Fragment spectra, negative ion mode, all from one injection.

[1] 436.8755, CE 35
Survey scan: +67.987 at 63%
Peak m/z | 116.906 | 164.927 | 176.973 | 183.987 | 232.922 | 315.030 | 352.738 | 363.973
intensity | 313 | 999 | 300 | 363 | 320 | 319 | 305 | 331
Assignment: Likely inorganic or metal-containing ion. Eluted at 1.3 min.

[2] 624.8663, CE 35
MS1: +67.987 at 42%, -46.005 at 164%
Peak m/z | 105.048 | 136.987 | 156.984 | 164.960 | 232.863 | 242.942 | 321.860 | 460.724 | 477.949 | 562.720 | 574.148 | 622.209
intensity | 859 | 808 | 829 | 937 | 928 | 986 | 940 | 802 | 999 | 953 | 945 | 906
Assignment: Likely inorganic or metal-containing ion. Eluted at 1.3 min.

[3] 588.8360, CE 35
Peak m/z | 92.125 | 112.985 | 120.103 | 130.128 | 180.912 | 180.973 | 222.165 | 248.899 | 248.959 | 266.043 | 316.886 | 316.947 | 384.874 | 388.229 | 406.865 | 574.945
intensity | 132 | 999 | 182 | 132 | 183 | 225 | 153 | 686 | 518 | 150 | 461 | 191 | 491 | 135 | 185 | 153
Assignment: Likely inorganic or metal-containing ion. The spectrum may be mixed. Eluted at 1.3 min.

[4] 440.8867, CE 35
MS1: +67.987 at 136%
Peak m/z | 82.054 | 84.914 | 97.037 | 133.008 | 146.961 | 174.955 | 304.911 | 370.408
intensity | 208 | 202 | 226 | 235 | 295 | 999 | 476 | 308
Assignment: Likely inorganic or metal-containing ion. A better scan would help confirm this. Eluted at 1.3 min.

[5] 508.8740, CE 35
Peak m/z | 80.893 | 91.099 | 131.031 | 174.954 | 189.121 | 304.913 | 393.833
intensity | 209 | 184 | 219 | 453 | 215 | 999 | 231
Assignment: Likely inorganic or metal-containing ion. The spectrum may be mixed. Eluted at 1.3 min.

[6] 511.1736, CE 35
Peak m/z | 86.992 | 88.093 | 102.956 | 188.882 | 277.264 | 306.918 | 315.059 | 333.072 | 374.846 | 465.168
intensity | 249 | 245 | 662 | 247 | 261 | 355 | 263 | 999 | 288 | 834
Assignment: Neutral losses: CH2O2 to 465.168. Formula candidates: C27H31N2O4S2-, score 0.10. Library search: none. The spectrum may be mixed. Eluted at 1.3 min.

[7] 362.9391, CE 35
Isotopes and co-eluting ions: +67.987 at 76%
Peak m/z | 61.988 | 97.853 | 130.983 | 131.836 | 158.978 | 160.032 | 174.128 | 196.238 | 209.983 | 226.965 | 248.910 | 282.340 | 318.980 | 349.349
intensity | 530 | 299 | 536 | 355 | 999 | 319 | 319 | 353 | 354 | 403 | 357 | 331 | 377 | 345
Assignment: Likely inorganic or metal-containing ion. A better scan would help confirm this. Eluted at 1.3 min.

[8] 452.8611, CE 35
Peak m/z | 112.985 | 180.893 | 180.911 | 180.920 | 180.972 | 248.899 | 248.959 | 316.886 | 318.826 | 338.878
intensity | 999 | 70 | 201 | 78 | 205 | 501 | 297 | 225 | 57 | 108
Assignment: Likely inorganic or metal-containing ion. The spectrum may be mixed. Eluted at 1.3 min.

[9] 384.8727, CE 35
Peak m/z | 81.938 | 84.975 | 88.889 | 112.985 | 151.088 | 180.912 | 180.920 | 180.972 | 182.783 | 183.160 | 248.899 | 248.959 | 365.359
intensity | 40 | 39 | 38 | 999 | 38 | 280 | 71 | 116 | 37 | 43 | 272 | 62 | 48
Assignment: Likely inorganic or metal-containing ion. The spectrum may be mixed. Eluted at 1.3 min.

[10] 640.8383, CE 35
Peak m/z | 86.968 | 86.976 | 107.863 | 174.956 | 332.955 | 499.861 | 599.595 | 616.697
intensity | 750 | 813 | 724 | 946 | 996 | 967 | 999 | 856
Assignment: Likely inorganic or metal-containing ion. The spectrum may be mixed. Eluted at 1.3 min.

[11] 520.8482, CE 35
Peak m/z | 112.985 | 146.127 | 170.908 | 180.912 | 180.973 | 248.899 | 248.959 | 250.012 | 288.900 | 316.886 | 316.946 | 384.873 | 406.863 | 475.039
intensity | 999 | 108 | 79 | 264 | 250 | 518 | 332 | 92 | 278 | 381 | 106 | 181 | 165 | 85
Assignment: Likely inorganic or metal-containing ion. The spectrum may be mixed. Eluted at 1.3 min.

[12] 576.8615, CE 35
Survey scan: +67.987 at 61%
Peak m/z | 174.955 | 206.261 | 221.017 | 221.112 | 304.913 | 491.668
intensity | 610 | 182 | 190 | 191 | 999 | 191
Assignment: Likely inorganic or metal-containing ion. Eluted at 1.3 min.

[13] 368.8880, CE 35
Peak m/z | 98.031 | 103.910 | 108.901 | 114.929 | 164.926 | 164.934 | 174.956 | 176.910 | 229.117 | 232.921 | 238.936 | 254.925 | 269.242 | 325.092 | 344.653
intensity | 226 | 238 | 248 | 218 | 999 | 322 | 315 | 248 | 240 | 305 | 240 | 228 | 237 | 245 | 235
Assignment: Likely inorganic or metal-containing ion. The spectrum may be mixed. Eluted at 1.3 min.

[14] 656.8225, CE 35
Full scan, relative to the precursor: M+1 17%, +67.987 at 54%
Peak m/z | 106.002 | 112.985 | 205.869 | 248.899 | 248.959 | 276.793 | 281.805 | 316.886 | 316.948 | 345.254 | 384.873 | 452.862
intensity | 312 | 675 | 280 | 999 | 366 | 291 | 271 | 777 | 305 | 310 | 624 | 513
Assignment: Likely inorganic or metal-containing ion. Eluted at 1.3 min.

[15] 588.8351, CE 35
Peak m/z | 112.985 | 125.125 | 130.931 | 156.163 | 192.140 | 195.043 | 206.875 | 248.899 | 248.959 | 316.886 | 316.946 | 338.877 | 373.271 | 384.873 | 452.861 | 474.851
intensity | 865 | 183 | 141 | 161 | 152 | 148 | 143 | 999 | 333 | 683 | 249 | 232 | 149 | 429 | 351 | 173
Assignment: Likely inorganic or metal-containing ion. The spectrum may be mixed. Eluted at 1.3 min.

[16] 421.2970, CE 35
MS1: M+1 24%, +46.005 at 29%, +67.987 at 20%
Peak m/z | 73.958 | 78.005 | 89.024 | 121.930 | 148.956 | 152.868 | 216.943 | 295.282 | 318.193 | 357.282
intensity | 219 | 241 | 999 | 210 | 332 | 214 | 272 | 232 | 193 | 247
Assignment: Neutral losses: CH2O2 + H2O to 357.282. Formula: undetermined. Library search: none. Eluted at 1.3 min.

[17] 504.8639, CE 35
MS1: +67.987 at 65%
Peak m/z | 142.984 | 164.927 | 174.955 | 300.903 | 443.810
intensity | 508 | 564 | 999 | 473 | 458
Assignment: Likely inorganic or metal-containing ion. Eluted at 1.3 min.

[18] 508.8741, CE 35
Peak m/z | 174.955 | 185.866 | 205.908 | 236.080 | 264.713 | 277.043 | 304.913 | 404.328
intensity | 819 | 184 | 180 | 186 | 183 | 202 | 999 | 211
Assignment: Likely inorganic or metal-containing ion. The spectrum may be mixed. Eluted at 1.3 min.

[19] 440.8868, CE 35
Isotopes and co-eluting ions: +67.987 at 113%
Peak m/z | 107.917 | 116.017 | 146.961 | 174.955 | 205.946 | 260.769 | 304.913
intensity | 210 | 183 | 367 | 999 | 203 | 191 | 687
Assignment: Likely inorganic or metal-containing ion. A better scan would help confirm this. Eluted at 1.3 min.

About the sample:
Organism: Homo sapiens
Instrument: Obitrap ID-X Tribrid
Clinical group: deceased body donor
Material: tibial bone
Method: HILIC, negative ESI, metabolomics
Decomposition stage: Skeletonised
Time: 872 days post-mortem
Data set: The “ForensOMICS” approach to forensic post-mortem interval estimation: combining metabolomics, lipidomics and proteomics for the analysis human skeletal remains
